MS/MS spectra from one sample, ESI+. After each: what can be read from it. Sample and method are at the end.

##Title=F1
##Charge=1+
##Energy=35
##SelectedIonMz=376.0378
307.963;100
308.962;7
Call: Best ion formula, uncertain: C15H17Cl3N3O2+. A better scan would help confirm this. Some main peaks are unassigned, so the spectrum may be mixed. RT = 2076 s

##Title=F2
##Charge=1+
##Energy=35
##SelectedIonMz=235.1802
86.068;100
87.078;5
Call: Best ion formula, uncertain: C14H23N2O+. Some main peaks are unassigned, so the spectrum may be mixed. RT = 2077 s

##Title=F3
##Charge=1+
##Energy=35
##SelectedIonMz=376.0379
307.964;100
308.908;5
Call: Tentatively Prochloraz, CCCN(CCOc1c(Cl)cc(Cl)cc1Cl)C(=O)n1ccnc1 or a related isomer (C15H16Cl3N3O2, [M+H]+). RT = 2078 s.
Structure candidates for C15H16Cl3N3O2 [M+H]+, most likely first: Prochloraz, CCCN(CCOc1c(Cl)cc(Cl)cc1Cl)C(=O)n1ccnc1: 47%; not listed: 53%

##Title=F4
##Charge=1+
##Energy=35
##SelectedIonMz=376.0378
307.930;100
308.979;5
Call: Best ion formula, uncertain: C15H17Cl3N3O2+. A better scan would help confirm this. Some main peaks are unassigned, so the spectrum may be mixed. RT = 2079 s

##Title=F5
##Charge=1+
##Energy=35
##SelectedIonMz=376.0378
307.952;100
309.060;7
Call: Best ion formula, uncertain: C15H17Cl3N3O2+. A better scan would help confirm this. Some main peaks are unassigned, so the spectrum may be mixed. RT = 2080 s

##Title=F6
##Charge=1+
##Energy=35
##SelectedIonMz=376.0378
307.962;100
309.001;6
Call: Best ion formula, uncertain: C15H17Cl3N3O2+. A better scan would help confirm this. Some main peaks are unassigned, so the spectrum may be mixed. RT = 2082 s

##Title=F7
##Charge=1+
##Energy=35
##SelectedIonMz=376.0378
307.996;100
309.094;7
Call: Best ion formula, uncertain: C15H17Cl3N3O2+. A better scan would help confirm this. Some main peaks are unassigned, so the spectrum may be mixed. RT = 2083 s

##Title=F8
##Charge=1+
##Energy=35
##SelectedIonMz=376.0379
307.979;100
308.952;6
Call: Best ion formula, uncertain: C15H17Cl3N3O2+. A better scan would help confirm this. RT = 2085 s

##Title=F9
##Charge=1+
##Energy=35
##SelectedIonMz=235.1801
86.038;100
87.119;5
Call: Best ion formula, uncertain: C14H23N2O+. Some main peaks are unassigned, so the spectrum may be mixed. RT = 2086 s

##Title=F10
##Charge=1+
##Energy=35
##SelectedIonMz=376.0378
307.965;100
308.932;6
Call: Tentatively Prochloraz, CCCN(CCOc1c(Cl)cc(Cl)cc1Cl)C(=O)n1ccnc1 (C15H16Cl3N3O2, [M+H]+). A better scan would help confirm this. RT = 2087 s.
Structure candidates for C15H16Cl3N3O2 [M+H]+, most likely first: Prochloraz, CCCN(CCOc1c(Cl)cc(Cl)cc1Cl)C(=O)n1ccnc1: 69%; not listed: 31%

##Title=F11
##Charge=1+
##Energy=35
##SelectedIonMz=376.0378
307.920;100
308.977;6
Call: Best ion formula, uncertain: C15H17Cl3N3O2+. A better scan would help confirm this. Some main peaks are unassigned, so the spectrum may be mixed. RT = 2088 s

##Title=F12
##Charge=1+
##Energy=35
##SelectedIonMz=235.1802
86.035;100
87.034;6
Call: Best ion formula, uncertain: C14H23N2O+. Some main peaks are unassigned, so the spectrum may be mixed. RT = 2090 s

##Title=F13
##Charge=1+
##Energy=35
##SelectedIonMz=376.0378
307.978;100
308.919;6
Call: Composition C15H17Cl3N3O2+; not identified further. A better scan would help confirm this. RT = 2090 s

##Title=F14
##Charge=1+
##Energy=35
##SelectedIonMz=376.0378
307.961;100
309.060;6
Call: Best ion formula, uncertain: C15H17Cl3N3O2+. A better scan would help confirm this. Some main peaks are unassigned, so the spectrum may be mixed. RT = 2091 s

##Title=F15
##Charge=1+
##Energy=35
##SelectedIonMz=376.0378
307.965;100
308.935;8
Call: Likely Prochloraz, CCCN(CCOc1c(Cl)cc(Cl)cc1Cl)C(=O)n1ccnc1 (C15H16Cl3N3O2, [M+H]+). A better scan would help confirm this. RT = 2093 s.
Structure candidates for C15H16Cl3N3O2 [M+H]+, most likely first: Prochloraz, CCCN(CCOc1c(Cl)cc(Cl)cc1Cl)C(=O)n1ccnc1: 82%; not listed: 18%

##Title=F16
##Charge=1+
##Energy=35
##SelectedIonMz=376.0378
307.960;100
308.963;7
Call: Best ion formula, uncertain: C15H17Cl3N3O2+. A better scan would help confirm this. Some main peaks are unassigned, so the spectrum may be mixed. RT = 2095 s

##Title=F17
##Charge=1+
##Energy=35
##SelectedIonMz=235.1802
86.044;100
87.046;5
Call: Best ion formula, uncertain: C14H23N2O+. Some main peaks are unassigned, so the spectrum may be mixed. RT = 2096 s

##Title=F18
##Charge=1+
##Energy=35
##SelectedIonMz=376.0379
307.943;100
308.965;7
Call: Composition C15H17Cl3N3O2+; not identified further. A better scan would help confirm this. Some main peaks are unassigned, so the spectrum may be mixed. RT = 2096 s

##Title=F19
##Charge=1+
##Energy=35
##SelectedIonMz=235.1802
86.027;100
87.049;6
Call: Best ion formula, uncertain: C14H23N2O+. Some main peaks are unassigned, so the spectrum may be mixed. RT = 2098 s

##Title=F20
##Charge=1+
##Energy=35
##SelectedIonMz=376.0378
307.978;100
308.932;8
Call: Composition C15H17Cl3N3O2+; not identified further. A better scan would help confirm this. RT = 2098 s

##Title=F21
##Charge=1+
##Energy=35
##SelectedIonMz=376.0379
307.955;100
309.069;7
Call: Best ion formula, uncertain: C15H17Cl3N3O2+. A better scan would help confirm this. Some main peaks are unassigned, so the spectrum may be mixed. RT = 2100 s

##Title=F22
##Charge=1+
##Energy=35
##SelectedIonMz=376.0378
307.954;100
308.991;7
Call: Best ion formula, uncertain: C15H17Cl3N3O2+. A better scan would help confirm this. Some main peaks are unassigned, so the spectrum may be mixed. RT = 2101 s

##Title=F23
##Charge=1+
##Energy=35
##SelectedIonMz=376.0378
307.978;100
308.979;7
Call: Composition C15H17Cl3N3O2+; not identified further. A better scan would help confirm this. RT = 2103 s

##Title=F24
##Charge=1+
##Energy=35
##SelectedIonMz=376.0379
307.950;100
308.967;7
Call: Best ion formula, uncertain: C15H17Cl3N3O2+. A better scan would help confirm this. Some main peaks are unassigned, so the spectrum may be mixed. RT = 2105 s

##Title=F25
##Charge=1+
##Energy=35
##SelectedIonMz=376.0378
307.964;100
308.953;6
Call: Likely Prochloraz, CCCN(CCOc1c(Cl)cc(Cl)cc1Cl)C(=O)n1ccnc1 (C15H16Cl3N3O2, [M+H]+). A better scan would help confirm this. RT = 2106 s.
Structure candidates for C15H16Cl3N3O2 [M+H]+, most likely first: Prochloraz, CCCN(CCOc1c(Cl)cc(Cl)cc1Cl)C(=O)n1ccnc1: 81%; not listed: 19%

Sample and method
Study organism: Cucurbita maxima
Acquired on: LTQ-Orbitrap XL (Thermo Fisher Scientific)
This injection: tissue: fruit; treatment: boiled; organism: Cucurbita maxima
Title: LC-MS analysis of boiled squash
